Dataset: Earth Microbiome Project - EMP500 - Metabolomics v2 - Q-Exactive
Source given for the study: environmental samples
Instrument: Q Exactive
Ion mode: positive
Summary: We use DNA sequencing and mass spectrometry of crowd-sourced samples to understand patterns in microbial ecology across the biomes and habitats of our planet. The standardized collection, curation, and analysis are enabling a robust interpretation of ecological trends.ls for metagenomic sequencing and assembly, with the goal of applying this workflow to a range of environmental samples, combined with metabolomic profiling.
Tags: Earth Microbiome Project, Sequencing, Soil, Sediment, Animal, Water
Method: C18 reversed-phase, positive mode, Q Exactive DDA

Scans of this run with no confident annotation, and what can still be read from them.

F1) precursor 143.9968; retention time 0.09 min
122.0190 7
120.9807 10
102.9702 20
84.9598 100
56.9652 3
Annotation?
Reads as inorganic or metal-containing ion. (p = 0.80)

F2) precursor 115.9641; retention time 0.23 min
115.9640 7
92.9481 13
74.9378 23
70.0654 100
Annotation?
Likely nickel adduct ion: NiC2H4NO+. A better scan would help confirm this. (p = 0.81)

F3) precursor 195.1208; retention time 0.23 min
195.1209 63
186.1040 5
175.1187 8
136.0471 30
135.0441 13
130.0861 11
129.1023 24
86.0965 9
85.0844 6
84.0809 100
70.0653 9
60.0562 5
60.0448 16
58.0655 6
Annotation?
Ion formula probably C11H16NO2+. What was isolated is the M+1 isotope of that ion. (p = 0.76)

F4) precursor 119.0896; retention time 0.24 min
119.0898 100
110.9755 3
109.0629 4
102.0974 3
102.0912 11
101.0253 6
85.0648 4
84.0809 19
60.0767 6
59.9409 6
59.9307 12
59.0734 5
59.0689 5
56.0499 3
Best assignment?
Mass differences fit C2H4O2 to 59.0689. Formula: undetermined. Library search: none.

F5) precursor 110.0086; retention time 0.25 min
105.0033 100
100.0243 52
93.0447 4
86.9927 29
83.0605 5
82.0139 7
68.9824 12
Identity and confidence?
Likely magnesium adduct ion: MgC3H4NO2+. (p = 0.96)

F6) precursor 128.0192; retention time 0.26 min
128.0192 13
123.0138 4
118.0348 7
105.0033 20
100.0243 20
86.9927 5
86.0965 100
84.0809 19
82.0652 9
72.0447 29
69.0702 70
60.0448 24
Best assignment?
Mass differences fit CO to 100.0243. Formula: undetermined. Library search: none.

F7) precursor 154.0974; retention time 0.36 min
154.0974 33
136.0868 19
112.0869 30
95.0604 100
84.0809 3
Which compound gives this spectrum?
Likely N-Acetylhistamine, CC(=O)NCCc1c[nH]cn1 (C7H11N3O, [M+H]+). (p = 0.88).
Candidates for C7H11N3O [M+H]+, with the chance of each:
N-Acetylhistamine, CC(=O)NCCc1c[nH]cn1: 0.88
none of these: 0.12
Peaks:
95.0604: C5H7N2+ from *CCc1c[nH]cn1
112.0869: C5H10N3+ (loss of C2H2O)
136.0868: C7H10N3+ (loss of H2O)
154.0974: C7H12N3O+ precursor

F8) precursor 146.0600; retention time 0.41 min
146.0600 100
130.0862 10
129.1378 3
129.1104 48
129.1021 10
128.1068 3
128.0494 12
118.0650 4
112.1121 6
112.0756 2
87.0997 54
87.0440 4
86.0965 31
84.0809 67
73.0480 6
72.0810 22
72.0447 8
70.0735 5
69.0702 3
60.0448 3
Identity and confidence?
Ion formula probably C9H8NO+. Some main peaks are unassigned, so the spectrum may be mixed.
